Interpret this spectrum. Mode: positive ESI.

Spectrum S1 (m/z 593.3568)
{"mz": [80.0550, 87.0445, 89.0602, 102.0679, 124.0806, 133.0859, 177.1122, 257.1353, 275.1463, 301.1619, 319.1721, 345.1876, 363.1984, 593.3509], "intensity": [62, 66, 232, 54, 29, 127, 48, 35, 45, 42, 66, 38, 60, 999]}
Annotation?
By mass alone: 89.0602 C4H9O2+, 87.0445 C4H7O2+. Observed at 4.1 min.

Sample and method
Organism or sample type: Homo sapiens
Acquired on: Q Exactive
Study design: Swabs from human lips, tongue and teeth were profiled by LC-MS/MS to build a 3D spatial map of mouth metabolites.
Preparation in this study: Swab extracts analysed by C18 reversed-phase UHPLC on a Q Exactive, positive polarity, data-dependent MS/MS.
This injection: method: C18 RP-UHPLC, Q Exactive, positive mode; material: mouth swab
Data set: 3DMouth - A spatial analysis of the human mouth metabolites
